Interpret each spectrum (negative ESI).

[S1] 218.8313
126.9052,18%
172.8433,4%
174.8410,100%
Likely inorganic or metal-containing ion. Observed at 29 s.

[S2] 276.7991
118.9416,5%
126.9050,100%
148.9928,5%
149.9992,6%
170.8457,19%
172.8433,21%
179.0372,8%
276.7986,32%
Likely inorganic or metal-containing ion. Observed at 31 s.

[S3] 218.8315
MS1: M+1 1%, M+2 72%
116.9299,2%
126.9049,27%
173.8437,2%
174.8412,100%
Likely inorganic or metal-containing ion. Observed at 32 s.

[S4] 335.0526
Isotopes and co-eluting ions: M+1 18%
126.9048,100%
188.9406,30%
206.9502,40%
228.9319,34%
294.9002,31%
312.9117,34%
Likely inorganic or metal-containing ion. Observed at 308 s.

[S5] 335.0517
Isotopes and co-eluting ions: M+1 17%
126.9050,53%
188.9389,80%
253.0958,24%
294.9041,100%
Likely inorganic or metal-containing ion. A better scan would help confirm this. Observed at 309 s.

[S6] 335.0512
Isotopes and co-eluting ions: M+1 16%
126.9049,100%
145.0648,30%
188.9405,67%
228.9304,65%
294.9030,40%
Likely inorganic or metal-containing ion. Observed at 313 s.

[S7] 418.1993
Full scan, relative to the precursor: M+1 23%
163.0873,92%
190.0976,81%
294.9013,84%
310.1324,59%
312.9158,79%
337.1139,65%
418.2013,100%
Tentative composition C22H24N7O2-. A better scan would help confirm this. Observed at 315 s.

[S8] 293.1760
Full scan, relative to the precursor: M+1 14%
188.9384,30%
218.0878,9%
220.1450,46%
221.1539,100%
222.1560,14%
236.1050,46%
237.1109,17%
C17H25O4-; most likely C17H26O4 as [M-H]-. No structure assigned. Class: Prenol lipids. A better scan would help confirm this. Observed at 316 s.
Possible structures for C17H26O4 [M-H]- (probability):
6-Gingerol, CCCCCC(O)CC(=O)CCc1ccc(O)c(OC)c1 27%
Embelin, CCCCCCCC=CCCc1c(O)c(O)cc(O)c1O 5%
none of these 68%

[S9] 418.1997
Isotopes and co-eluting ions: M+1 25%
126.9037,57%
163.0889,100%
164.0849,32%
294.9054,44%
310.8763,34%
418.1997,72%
The ion is C22H24N7O2-. A better scan would help confirm this. Observed at 316 s.

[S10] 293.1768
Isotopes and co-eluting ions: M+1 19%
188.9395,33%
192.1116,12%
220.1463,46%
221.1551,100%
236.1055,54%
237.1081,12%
Tentatively CC(C)(C)C1=CC(O)(CCC(=O)O)C=C(C(C)(C)C)C1=O or a related isomer (C17H26O4, [M-H]-). Observed at 318 s.
Possible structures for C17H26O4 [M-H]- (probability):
CC(C)(C)C1=CC(O)(CCC(=O)O)C=C(C(C)(C)C)C1=O 44%
2-(3,5-ditert-butyl-4-hydroxyphenoxy)propanoic acid, CC(Oc1cc(C(C)(C)C)c(O)c(C(C)(C)C)c1)C(=O)O 10%
none of these 46%

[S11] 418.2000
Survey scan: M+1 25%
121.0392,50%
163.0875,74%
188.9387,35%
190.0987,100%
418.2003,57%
C22H24N7O2-; most likely C22H25N7O2 as [M-H]-. No structure assigned. A better scan would help confirm this. Observed at 318 s.
Possible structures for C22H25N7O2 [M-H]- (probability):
Cn1cc(-c2[nH]c3cc(NC(=O)C(N)C4CCCCC4)cc4c3c2C=NNC4=O)cn1 28%
none of these 72%

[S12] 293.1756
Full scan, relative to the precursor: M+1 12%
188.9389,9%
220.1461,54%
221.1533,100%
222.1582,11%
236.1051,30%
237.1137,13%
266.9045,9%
The ion is C17H25O4-. A better scan would help confirm this. Observed at 319 s.

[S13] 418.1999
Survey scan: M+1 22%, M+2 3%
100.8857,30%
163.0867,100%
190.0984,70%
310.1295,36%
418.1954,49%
Tentative composition C22H24N7O2-. Observed at 319 s.
Possible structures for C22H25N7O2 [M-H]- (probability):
Cn1cc(-c2[nH]c3cc(NC(=O)C(N)C4CCCCC4)cc4c3c2C=NNC4=O)cn1 37%
none of these 63%

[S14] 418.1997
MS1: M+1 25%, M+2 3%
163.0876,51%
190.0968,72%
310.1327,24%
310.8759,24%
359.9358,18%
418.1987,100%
C22H24N7O2-; most likely C22H25N7O2 as [M-H]-. No structure assigned. A better scan would help confirm this. Observed at 320 s.
Possible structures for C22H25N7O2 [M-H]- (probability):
Cn1cc(-c2[nH]c3cc(NC(=O)C(N)C4CCCCC4)cc4c3c2C=NNC4=O)cn1 28%
none of these 72%

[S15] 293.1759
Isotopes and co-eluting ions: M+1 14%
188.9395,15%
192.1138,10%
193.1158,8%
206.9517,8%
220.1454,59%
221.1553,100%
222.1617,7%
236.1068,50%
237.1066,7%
The ion is C17H25O4-. A better scan would help confirm this. Observed at 320 s.

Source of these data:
Sample origin: Asparagopsis taxiformis
Mass spectrometer: Bruker timsTOF
Time: Fall
Sampling year: 2021
Material: gametophyte thalli
Sample metadata: chromatography: Reversed phase; Phenomenex Kinetex C18 (50 x 2.1mm,1.7um); fractiontype: D'
Title: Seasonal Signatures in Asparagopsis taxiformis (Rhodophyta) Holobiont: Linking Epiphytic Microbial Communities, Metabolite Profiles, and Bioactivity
